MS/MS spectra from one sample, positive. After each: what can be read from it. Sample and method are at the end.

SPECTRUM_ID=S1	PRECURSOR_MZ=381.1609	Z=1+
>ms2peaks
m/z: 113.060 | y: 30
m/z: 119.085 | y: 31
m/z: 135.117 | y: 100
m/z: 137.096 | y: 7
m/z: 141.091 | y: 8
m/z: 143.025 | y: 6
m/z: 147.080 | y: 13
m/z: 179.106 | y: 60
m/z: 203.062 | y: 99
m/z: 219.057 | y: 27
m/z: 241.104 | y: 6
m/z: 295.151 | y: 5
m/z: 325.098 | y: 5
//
By mass alone: 141.091 C8H13O2+, 137.096 C9H13O+, 135.117 C10H15+, 119.085 C9H11+, 113.060 C6H9O2+. Ranked ion formulas (unconfirmed): C24H26ClO2+ (score 0.37, explains 93%). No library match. Retention 4.4 min.

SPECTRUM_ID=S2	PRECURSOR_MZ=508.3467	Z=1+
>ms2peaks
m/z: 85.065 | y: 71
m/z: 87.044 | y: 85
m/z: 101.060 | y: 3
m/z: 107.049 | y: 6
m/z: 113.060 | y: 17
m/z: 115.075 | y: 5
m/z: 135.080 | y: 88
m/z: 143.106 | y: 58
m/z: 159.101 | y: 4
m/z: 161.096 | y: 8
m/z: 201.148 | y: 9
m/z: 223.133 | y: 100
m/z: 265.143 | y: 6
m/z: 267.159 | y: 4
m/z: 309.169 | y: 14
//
Ranked ion formulas (unconfirmed): C25H50NO9+ (score 0.82, explains 94%). The first would be C25H46O9 as [M+NH4]+. If C25H50NO9+: peaks explained: 265.143 C15H21O4+, 223.133 C13H19O3+, 201.148 C11H21O3+, 161.096 C11H13O+, 143.106 C8H15O2+, 135.080 C9H11O+, 115.075 C6H11O2+, 113.060 C6H9O2+, 107.049 C7H7O+, 87.044 C4H7O2+, 85.065 C5H9O+. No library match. Retention 4.4 min.

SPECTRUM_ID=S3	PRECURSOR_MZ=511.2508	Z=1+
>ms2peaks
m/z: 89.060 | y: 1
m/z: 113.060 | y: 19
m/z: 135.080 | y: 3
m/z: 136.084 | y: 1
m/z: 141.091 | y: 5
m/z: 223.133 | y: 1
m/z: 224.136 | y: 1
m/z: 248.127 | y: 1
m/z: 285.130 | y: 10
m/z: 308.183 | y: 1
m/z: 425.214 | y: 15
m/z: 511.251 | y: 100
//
By mass alone: 141.091 C8H13O2+, 135.080 C9H11O+, 113.060 C6H9O2+. No confident formula. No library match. Retention 4.6 min.

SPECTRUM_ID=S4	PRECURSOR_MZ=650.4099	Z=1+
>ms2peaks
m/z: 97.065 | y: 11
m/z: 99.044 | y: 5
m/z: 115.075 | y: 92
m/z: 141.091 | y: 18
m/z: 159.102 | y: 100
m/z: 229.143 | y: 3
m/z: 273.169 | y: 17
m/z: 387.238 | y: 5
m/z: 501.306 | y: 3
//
C32H60NO12+; most likely C32H56O12 as [M+NH4]+. No structure assigned. Confidence 0.73. Retention 4.6 min.
Peak formulas, by exact mass: m/z 97.065 C6H9O+ | m/z 99.044 C5H7O2+ | m/z 115.075 C6H11O2+ | m/z 141.091 C8H13O2+ | m/z 159.102 C8H15O3+ | m/z 273.169 C14H25O5+ | m/z 387.238 C20H35O7+

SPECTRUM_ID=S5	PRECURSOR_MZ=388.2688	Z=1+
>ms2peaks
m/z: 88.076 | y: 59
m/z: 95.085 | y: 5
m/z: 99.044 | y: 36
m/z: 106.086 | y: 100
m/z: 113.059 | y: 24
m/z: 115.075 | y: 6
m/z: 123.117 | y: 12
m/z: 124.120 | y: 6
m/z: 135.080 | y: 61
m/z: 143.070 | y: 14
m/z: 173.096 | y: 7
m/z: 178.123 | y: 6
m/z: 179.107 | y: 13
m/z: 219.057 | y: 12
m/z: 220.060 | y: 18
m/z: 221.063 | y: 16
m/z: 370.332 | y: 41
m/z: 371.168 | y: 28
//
Ion formula probably C20H38NO6+. Confidence 0.59. Retention 4.7 min.
Peak formulas, by exact mass: m/z 88.076 C4H10NO+ | m/z 95.085 C7H11+ | m/z 99.044 C5H7O2+ | m/z 106.086 C4H12NO2+ | m/z 113.059 C6H9O2+ | m/z 115.075 C6H11O2+ | m/z 123.117 C9H15+ | m/z 135.080 C9H11O+ | m/z 143.070 C7H11O3+ | m/z 173.096 C12H13O+ | m/z 178.123 C11H16NO+ | m/z 179.107 C11H15O2+

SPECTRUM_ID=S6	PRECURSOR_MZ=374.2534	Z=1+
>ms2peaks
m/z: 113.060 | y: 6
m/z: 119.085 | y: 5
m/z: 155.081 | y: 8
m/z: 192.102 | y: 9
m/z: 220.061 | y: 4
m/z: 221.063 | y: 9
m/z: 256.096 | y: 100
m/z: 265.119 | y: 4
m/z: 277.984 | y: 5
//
By mass alone: 155.081 C7H11N2O2+, 119.085 C9H11+, 113.060 C6H9O2+. No confident formula. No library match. Retention 4.7 min.

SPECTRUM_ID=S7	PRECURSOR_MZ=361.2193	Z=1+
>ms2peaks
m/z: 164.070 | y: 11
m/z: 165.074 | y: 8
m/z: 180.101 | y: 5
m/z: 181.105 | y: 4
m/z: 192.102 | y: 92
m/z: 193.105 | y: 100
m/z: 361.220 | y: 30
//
Ion formula probably C21H30NO4+. What was isolated is the M+1 isotope of that ion. Confidence 0.88. Retention 5.1 min.

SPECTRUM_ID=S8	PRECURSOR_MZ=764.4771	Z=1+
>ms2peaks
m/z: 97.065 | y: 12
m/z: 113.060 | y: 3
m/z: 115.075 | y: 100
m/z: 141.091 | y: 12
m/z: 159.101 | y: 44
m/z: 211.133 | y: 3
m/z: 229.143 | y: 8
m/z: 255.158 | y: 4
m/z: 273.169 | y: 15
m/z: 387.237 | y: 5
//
By mass alone: 159.101 C8H15O3+, 141.091 C8H13O2+, 115.075 C6H11O2+, 97.065 C6H9O+. No confident formula. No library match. Retention 5.2 min.

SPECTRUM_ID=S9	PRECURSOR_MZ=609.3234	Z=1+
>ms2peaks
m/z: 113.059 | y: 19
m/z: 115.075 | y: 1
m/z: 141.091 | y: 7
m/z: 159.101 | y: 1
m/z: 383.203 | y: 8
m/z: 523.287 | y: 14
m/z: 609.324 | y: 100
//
Ranked ion formulas (unconfirmed): C30H50NaO11+ (score 0.60, explains 100%). The first would be C30H50O11 as [M+Na]+. If C30H50NaO11+: fragment formulas: 523.287 C26H44NaO9+, 383.203 C18H32NaO7+, 141.091 C8H13O2+, 115.075 C6H11O2+, 113.059 C6H9O2+. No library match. Retention 5.2 min.

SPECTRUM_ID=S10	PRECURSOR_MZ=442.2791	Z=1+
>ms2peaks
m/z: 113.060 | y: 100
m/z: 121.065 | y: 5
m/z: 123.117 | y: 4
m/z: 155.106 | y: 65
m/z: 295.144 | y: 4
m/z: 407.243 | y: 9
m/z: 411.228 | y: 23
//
Ion formula probably C23H40NO7+. Confidence 0.88. Retention 5.2 min.
Peak formulas, by exact mass: m/z 113.060 C6H9O2+ | m/z 121.065 C8H9O+ | m/z 123.117 C9H15+ | m/z 155.106 C9H15O2+ | m/z 407.243 C23H35O6+ (loss of H2O + NH3)

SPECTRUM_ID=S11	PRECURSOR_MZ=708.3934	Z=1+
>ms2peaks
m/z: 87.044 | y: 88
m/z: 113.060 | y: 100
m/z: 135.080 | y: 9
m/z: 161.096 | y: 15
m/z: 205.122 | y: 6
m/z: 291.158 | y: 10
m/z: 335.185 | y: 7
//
Ion formula probably C37H58NO12+. Confidence 0.51. Retention 5.4 min.
Peak formulas, by exact mass: m/z 87.044 C4H7O2+ | m/z 113.060 C6H9O2+ | m/z 135.080 C9H11O+ | m/z 161.096 C11H13O+ | m/z 205.122 C13H17O2+ | m/z 291.158 C17H23O4+ | m/z 335.185 C19H27O5+

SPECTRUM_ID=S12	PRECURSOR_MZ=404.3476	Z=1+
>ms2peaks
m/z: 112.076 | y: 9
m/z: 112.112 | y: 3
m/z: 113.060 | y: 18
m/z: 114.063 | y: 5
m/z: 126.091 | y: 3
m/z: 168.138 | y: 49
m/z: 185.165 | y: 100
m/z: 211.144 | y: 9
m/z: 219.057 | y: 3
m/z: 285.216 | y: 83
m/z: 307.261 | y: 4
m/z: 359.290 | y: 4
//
Ranked ion formulas (unconfirmed): C21H46N3O4+ (score 0.51, explains 68%). If C21H46N3O4+: peaks explained: 211.144 C11H19N2O2+, 185.165 C10H21N2O+, 168.138 C10H18NO+, 113.060 C6H9O2+, 112.076 C6H10NO+. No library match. Retention 5.4 min.

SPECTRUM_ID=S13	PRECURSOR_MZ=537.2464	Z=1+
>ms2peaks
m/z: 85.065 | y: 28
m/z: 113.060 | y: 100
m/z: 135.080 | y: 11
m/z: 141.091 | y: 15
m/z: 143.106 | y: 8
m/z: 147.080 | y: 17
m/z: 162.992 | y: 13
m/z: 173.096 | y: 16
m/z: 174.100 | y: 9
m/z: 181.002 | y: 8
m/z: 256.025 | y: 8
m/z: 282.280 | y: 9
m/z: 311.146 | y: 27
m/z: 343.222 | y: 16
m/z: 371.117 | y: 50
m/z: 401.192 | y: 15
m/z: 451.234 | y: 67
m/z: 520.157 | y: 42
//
By mass alone: 143.106 C8H15O2+, 141.091 C8H13O2+, 113.060 C6H9O2+, 85.065 C5H9O+. No confident formula. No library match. Retention 5.4 min.

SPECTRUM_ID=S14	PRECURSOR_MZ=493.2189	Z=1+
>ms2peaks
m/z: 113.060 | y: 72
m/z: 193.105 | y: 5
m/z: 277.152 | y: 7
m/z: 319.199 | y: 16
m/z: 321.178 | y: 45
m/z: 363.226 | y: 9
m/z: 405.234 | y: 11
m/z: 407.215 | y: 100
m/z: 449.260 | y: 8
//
Ion formula C27H34NaO7+; adduct and structure open. This ion alone may not settle the call. Retention 5.4 min.

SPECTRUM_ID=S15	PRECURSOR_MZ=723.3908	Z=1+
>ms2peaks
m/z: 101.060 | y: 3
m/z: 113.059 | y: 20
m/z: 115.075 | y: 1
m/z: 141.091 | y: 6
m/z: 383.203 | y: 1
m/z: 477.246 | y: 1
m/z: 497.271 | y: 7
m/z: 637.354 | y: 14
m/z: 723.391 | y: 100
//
Ranked ion formulas (unconfirmed): C42H59O8S+ (score 0.50, explains 96%); C36H60NaO13+ (score 0.30, explains 96%). The first would be C42H58O8S as [M+H]+. If C42H59O8S+: peaks explained: 637.354 C38H53O6S+, 497.271 C30H41O4S+, 383.203 C24H31O2S+, 141.091 C8H13O2+, 115.075 C6H11O2+, 113.059 C6H9O2+, 101.060 C5H9O2+. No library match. Retention 5.6 min.

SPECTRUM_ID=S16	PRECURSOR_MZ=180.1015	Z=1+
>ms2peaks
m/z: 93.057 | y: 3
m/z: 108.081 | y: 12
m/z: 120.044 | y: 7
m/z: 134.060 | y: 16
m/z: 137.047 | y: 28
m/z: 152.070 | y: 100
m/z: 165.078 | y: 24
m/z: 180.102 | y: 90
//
Tentatively ethyl 4-(methylamino)benzoate, CCOC(=O)c1ccc(NC)cc1 (C10H13NO2, [M+H]+). Class: Benzene and substituted derivatives. Confidence 0.54. Retention 5.7 min.
Peak formulas, by exact mass: m/z 108.081 C7H10N+ (loss of C3H4O2) | m/z 120.044 C7H6NO+ (loss of C3H8O) | m/z 134.060 C8H8NO+ (loss of C2H6O) | m/z 137.047 C7H7NO2+• | m/z 152.070 C8H10NO2+ (loss of C2H4) | m/z 165.078 C9H11NO2+• | m/z 180.102 precursor
Ranked candidates for C10H13NO2 [M+H]+: 0.54 ethyl 4-(methylamino)benzoate, CCOC(=O)c1ccc(NC)cc1 | 0.46 none of these

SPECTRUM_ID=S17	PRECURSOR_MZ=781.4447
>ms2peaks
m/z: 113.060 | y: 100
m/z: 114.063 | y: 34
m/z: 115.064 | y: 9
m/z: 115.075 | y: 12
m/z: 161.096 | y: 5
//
By mass alone: 115.075 C6H11O2+, 113.060 C6H9O2+. No confident formula. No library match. Retention 5.8 min.

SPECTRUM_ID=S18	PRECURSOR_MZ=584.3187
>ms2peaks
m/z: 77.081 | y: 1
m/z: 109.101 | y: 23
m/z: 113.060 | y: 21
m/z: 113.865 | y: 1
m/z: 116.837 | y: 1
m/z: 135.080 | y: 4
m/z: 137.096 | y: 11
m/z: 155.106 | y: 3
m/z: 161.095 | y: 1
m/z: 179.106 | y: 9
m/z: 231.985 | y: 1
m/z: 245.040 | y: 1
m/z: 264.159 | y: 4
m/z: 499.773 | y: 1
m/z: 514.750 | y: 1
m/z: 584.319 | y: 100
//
Ion formula probably C31H47NNaO8+. This ion alone may not settle the call. Confidence 0.88. Retention 5.8 min.
Peak formulas, by exact mass: m/z 109.101 C8H13+ | m/z 113.060 C6H9O2+ | m/z 135.080 C9H11O+ | m/z 137.096 C9H13O+ | m/z 155.106 C9H15O2+ | m/z 161.095 C11H13O+ | m/z 179.106 C11H15O2+ | m/z 264.159 C15H22NO3+ | m/z 584.319 precursor

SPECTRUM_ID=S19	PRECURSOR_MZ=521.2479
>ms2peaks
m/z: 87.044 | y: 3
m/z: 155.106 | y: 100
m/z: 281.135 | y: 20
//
Ion formula probably C26H37N2O9+. Confidence 0.64. Retention 6.1 min.
Peak formulas, by exact mass: m/z 155.106 C9H15O2+
Ranked candidates for C26H36N2O9 [M+H]+: 0.34 Antimycin A3, CCCCC1C(=O)OC(C)C(NC(=O)c2cccc(NC=O)c2O)C(=O)OC(C)C1OC(=O)CC(C)C | 0.66 none of these

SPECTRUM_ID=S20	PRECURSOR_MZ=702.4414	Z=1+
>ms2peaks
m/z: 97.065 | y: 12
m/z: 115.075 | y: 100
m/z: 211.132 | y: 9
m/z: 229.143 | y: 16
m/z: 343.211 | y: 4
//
Ion formula probably C36H64NO12+. This ion alone may not settle the call. Confidence 0.67. Retention 6.2 min.
Peak formulas, by exact mass: m/z 97.065 C6H9O+ | m/z 115.075 C6H11O2+ | m/z 211.132 C12H19O3+ | m/z 229.143 C12H21O4+ | m/z 343.211 C18H31O6+

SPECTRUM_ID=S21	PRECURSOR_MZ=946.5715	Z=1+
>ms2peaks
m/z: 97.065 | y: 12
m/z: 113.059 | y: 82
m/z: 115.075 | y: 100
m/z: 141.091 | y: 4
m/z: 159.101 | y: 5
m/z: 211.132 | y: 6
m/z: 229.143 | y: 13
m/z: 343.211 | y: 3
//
By mass alone: 115.075 C6H11O2+, 113.059 C6H9O2+, 97.065 C6H9O+. No confident formula. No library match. Retention 6.2 min.

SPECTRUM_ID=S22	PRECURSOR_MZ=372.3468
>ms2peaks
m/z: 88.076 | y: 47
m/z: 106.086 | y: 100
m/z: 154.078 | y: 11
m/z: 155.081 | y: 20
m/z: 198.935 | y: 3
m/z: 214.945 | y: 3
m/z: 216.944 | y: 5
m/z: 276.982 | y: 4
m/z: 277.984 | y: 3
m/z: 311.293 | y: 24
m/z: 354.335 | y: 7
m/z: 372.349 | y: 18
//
[M+H]+ of C22H45NO3; probably N,N-bis(2-hydroxyethyl)octadecanamide, CCCCCCCCCCCCCCCCCC(=O)N(CCO)CCO or a near isomer. Class: Fatty Acyls. Confidence 0.76. Retention 6.4 min.
Peak formulas, by exact mass: m/z 88.076 C4H10NO+ | m/z 106.086 C4H12NO2+ | m/z 311.293 C20H39O2+ (loss of C2H7NO) | m/z 354.335 C22H44NO2+ (loss of H2O) | m/z 372.349 precursor
Ranked candidates for C22H45NO3 [M+H]+: 0.76 N,N-bis(2-hydroxyethyl)octadecanamide, CCCCCCCCCCCCCCCCCC(=O)N(CCO)CCO | 0.24 none of these

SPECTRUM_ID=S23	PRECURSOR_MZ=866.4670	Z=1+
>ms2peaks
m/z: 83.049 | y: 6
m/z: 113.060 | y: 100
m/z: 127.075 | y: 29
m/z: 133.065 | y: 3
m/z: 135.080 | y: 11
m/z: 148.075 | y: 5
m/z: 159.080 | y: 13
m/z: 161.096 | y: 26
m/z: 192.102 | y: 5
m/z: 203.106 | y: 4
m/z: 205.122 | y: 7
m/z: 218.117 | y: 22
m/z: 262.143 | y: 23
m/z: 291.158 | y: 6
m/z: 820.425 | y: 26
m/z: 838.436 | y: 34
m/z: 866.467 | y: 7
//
Mass differences fit C2H4 to 838.436, C2H6O to 820.425. By mass alone: 135.080 C9H11O+, 127.075 C7H11O2+, 113.060 C6H9O2+, 83.049 C5H7O+. No confident formula. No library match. Retention 6.4 min.

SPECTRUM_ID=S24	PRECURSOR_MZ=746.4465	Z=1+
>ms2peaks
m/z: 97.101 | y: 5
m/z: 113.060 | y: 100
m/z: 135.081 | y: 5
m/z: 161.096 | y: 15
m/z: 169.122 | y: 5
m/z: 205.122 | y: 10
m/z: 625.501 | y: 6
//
Ranked ion formulas (unconfirmed): C41H64NO11+ (score 0.73, explains 91%). If C41H64NO11+: fragments: 205.122 C13H17O2+, 169.122 C10H17O2+, 161.096 C11H13O+, 135.081 C9H11O+, 113.060 C6H9O2+, 97.101 C7H13+. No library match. Retention 6.4 min.

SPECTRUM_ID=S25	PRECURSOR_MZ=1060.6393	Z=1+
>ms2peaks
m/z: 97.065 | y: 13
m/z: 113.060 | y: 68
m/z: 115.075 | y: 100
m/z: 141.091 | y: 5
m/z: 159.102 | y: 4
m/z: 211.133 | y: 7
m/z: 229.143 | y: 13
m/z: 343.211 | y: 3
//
By mass alone: 115.075 C6H11O2+, 113.060 C6H9O2+, 97.065 C6H9O+. No confident formula. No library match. Retention 6.5 min.

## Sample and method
Organism or sample type: Homo sapiens
MS platform: Q Exactive
Method: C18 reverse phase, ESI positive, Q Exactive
Material: tooth powder
Clinical group: no disease reported
Extract: methanol-water (1:1)
Title: phase2 1000 teeth
Accession: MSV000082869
